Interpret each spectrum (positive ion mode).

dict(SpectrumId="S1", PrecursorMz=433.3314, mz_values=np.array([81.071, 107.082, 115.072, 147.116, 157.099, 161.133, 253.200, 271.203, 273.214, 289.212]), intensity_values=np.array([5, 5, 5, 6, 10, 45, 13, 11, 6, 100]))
Composition C27H45O4+; not identified further. A better scan would help confirm this. Retention 424 s.

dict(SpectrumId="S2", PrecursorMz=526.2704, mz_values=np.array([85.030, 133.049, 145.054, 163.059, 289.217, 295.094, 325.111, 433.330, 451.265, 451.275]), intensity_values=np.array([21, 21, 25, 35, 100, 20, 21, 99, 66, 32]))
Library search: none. Formula: undetermined. Small ions: 85.030 C4H5O2+. Retention 425 s.

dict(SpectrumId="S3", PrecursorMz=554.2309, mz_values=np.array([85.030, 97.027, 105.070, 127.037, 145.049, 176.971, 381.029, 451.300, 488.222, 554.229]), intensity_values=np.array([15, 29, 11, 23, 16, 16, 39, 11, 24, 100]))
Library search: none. Formula: undetermined. Small ions: 105.070 C8H9+, 85.030 C4H5O2+. Retention 425 s.

dict(SpectrumId="S4", PrecursorMz=396.2389, mz_values=np.array([100.114, 105.069, 115.053, 133.064, 161.059, 193.086, 239.153, 252.072, 350.184, 379.212]), intensity_values=np.array([8, 28, 7, 26, 100, 70, 8, 6, 18, 13]), label=["", "C8H9+", "", "C9H9O+", "C10H9O2+", "C11H13O3+", "", "", "", "C21H31O6+"])
Tentatively COc1cc(C=CCOC(=O)CC(C)C)cc(OC)c1OC(=O)CC(C)C or a related isomer (C21H30O6, [M+NH4]+). Retention 429 s.
Candidates for C21H30O6 [M+NH4]+, with the chance of each: COc1cc(C=CCOC(=O)CC(C)C)cc(OC)c1OC(=O)CC(C)C: 41%; CCC(C)C(=O)OCC=Cc1c(OC)cc(OC(=O)C(C)CC)cc1OC: 4%; not listed: 55%

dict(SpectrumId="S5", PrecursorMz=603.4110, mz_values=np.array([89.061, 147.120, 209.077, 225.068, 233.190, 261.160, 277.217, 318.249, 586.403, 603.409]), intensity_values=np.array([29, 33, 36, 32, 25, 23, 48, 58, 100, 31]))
Best ion formula, uncertain: C32H59O10+. This ion alone may not settle the call. Retention 429 s.

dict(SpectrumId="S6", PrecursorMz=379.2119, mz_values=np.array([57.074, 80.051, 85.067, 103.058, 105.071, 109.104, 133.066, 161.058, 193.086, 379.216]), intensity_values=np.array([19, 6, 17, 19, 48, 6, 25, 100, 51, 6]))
Composition C21H31O6+; not identified further. This ion alone may not settle the call. Retention 429 s.

dict(SpectrumId="S7", PrecursorMz=694.4510, mz_values=np.array([261.218, 318.242, 335.255, 419.337, 437.341, 479.357, 497.361, 539.361, 617.406, 617.427]), intensity_values=np.array([10, 100, 10, 11, 39, 14, 56, 11, 19, 12]), label=["", "", "", "C23H47O6+", "C30H45O2+", "C25H51O8+", "C32H49O4+", "C30H51O8+", "C36H57O8+", "C33H61O10+"])
Best ion formula, uncertain: C38H64NO10+. Retention 430 s.

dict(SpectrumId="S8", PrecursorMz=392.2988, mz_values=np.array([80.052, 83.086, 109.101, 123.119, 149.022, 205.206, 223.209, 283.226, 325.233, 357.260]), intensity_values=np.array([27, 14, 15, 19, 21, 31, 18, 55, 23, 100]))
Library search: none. Formula: undetermined. Losses from the precursor: H2O + NH3 to 357.260. Small ions: 83.086 C6H11+. Retention 431 s.

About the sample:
Source given for the study: unidentified soil organisms
MS platform: TripleTOF 5600
Method: positive mode, TripleTOF 5600
Material: soil
Study: Nitrogen deposition soil samples
MassIVE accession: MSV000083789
